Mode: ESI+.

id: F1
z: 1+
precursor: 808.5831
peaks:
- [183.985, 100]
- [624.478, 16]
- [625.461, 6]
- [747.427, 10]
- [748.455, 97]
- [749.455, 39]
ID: Best ion formula, uncertain: C46H83NO8P+. This scan alone may not settle the call. Some main peaks are unassigned, so the spectrum may be mixed. Retention time: 1146 s.

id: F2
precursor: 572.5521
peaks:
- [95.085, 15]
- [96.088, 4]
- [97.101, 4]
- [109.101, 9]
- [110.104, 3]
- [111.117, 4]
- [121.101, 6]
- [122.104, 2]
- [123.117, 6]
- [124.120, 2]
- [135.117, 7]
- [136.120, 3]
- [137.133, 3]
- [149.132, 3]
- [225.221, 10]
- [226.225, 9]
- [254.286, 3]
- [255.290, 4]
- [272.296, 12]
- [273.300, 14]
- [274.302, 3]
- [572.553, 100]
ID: By mass alone: 149.132 C11H17+, 137.133 C10H17+, 135.117 C10H15+, 123.117 C9H15+, 121.101 C9H13+, 111.117 C8H15+, 109.101 C8H13+, 97.101 C7H13+, 95.085 C7H11+. No confident formula. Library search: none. Retention time: 1191 s.

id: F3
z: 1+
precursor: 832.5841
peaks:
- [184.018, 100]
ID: Ion formula C48H83NO8P+; adduct and structure open. This scan alone may not settle the call. Some main peaks are unassigned, so the spectrum may be mixed. Retention time: 1101 s.

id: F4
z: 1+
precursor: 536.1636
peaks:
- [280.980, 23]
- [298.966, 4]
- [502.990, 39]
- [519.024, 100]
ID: Reads as siloxane background ion. This scan alone may not settle the call. Retention time: 1117 s.

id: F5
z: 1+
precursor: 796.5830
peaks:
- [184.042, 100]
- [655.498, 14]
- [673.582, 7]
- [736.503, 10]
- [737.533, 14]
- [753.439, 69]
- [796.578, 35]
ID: Ion formula C45H83NO8P+; adduct and structure open. This scan alone may not settle the call. Some main peaks are unassigned, so the spectrum may be mixed. Retention time: 1183 s.

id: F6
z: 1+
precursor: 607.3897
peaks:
- [383.141, 11, "C22H24O4P+"]
- [439.203, 72, "C26H32O4P+"]
- [495.265, 100, "C30H40O4P+"]
- [551.328, 21, "C34H48O4P+ loss of C4H8"]
ID: Likely formula C38H55O4P ([M+H]+, ion C38H56O4P+). Likely class: Organic phosphoric acids and derivatives. Retention time: 1092 s.
Chance of each structure for C38H55O4P [M+H]+: CC(C)(C)c1ccc(OP(=O)(Oc2ccc(C(C)(C)C)cc2C(C)(C)C)Oc2ccc(C(C)(C)C)cc2C(C)(C)C)cc1 (in silico): 16%; (2-tert-butylphenyl) bis(2,4-ditert-butylphenyl) phosphate, CC(C)(C)c1ccc(OP(=O)(Oc2ccccc2C(C)(C)C)Oc2ccc(C(C)(C)C)cc2C(C)(C)C)c(C(C)(C)C)c1: 4%; none of these: 80%

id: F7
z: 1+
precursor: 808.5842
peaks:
- [183.992, 100, "C7H5O4P+•"]
- [624.476, 4, "C36H67NO5P+"]
- [747.543, 10]
- [748.456, 41]
- [749.430, 9]
ID: Best ion formula, uncertain: C46H83NO8P+. This scan alone may not settle the call. Retention time: 1126 s.

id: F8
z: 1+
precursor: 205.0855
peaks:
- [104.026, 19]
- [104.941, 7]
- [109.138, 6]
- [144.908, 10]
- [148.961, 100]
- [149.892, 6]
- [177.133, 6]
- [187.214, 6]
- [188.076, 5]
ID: Best ion formula, uncertain: C12H13O3+. This scan alone may not settle the call. Some main peaks are unassigned, so the spectrum may be mixed. Retention time: 1067 s.

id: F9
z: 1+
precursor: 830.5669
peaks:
- [146.982, 55, "C2H5NaO4P+"]
- [339.289, 6, "C21H39O3+"]
- [625.519, 21, "C41H69O4+"]
- [647.500, 100]
- [771.493, 12, "C43H73NaO8P+ loss of C3H9N"]
ID: Likely formula C46H82NO8P ([M+Na]+, ion C46H82NNaO8P+). Likely class: Glycerophospholipids. Retention time: 1130 s.

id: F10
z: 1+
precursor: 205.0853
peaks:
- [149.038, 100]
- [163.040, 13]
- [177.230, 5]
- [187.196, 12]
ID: Best ion formula, uncertain: C12H13O3+. Retention time: 1155 s.

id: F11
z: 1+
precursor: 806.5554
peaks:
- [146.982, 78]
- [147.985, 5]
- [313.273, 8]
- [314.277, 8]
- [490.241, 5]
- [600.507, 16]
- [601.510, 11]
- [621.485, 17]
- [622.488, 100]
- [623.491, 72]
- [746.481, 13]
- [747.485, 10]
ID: Likely the lipid PC 36:4 (C44H80NO8P, [M+Na]+). The selected precursor is its M+2 isotope peak. Retention time: 1123 s.

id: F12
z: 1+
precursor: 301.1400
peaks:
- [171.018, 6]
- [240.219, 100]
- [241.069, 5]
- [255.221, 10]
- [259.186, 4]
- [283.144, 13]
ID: Ion formula C16H22NaO4+; adduct and structure open. This ion alone may not settle the call. Retention time: 1184 s.

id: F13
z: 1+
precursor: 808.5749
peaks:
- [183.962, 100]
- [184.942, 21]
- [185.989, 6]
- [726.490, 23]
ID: Best ion formula, uncertain: C46H81NO8P+. The selected precursor is its M+2 isotope peak. Retention time: 1099 s.

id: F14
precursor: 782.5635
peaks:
- [146.982, 41, "C2H5NaO4P+"]
- [184.073, 100]
- [576.507, 11]
- [577.510, 11]
- [597.485, 7]
- [598.488, 35]
- [599.492, 32]
- [722.480, 17]
- [723.484, 20]
- [782.558, 14, "precursor"]
ID: Best ion formula, uncertain: C42H82NNaO8P+. Likely class: Glycerophospholipids. Retention time: 1140 s.

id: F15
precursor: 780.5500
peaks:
- [146.982, 68, "C2H5NaO4P+"]
- [575.504, 35, "C37H67O4+"]
- [576.507, 5]
- [597.485, 100]
- [598.490, 13]
- [721.478, 57, "C39H71NaO8P+ loss of C3H9N"]
- [722.484, 9]
- [780.551, 34, "precursor"]
ID: Tentatively the lipid PC 34:2 (C42H80NO8P, [M+Na]+). Retention time: 1133 s.

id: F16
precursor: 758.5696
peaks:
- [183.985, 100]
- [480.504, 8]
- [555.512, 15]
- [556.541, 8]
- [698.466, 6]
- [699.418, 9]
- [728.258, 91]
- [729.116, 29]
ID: Best ion formula, uncertain: C42H81NO8P+. This scan alone may not settle the call. Some main peaks are unassigned, so the spectrum may be mixed. Retention time: 1121 s.

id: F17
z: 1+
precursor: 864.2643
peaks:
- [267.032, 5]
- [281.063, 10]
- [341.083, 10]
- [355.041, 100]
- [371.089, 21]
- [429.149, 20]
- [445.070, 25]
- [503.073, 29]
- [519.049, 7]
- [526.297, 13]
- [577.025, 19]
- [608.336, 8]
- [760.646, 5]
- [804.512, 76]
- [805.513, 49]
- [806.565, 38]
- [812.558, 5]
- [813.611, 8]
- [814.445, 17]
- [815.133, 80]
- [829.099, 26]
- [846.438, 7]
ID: Reads as siloxane background ion. This scan alone may not settle the call. Retention time: 1128 s.

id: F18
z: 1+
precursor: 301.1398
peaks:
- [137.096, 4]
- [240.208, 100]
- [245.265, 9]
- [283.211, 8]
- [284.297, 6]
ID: Ion formula C16H22NaO4+; adduct and structure open. This ion alone may not settle the call. Retention time: 1106 s.

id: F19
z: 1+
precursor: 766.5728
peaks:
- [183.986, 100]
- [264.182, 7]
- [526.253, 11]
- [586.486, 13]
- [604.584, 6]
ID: Best ion formula, uncertain: C44H81NO7P+. Retention time: 1180 s.

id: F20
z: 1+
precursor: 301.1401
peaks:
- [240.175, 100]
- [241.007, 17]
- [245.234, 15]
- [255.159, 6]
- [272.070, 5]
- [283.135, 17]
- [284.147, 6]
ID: Ion formula C16H22NaO4+; adduct and structure open. This ion alone may not settle the call. Retention time: 1142 s.

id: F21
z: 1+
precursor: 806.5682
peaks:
- [183.994, 100]
- [746.443, 11]
- [747.492, 4, "C43H72O8P+ loss of C3H9N"]
- [788.559, 4, "C46H79NO7P+ loss of H2O"]
ID: Tentatively the lipid PC 38:6 (C46H80NO8P, [M+H]+). This scan alone may not settle the call. Retention time: 1103 s.

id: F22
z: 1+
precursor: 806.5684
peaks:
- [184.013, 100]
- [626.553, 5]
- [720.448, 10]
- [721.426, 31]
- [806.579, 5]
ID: Best ion formula, uncertain: C46H81NO8P+. This scan alone may not settle the call. Retention time: 1082 s.

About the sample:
Source: Homo sapiens
Acquired on: LTQ Velos ETD
Preparation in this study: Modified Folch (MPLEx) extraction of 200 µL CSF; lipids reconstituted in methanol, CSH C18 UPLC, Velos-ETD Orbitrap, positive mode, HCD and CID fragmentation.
Sample: clinical group: undiagnosed disease patient or family member; material: cerebrospinal fluid; method: lipidomics LC-MS/MS positive mode
Project: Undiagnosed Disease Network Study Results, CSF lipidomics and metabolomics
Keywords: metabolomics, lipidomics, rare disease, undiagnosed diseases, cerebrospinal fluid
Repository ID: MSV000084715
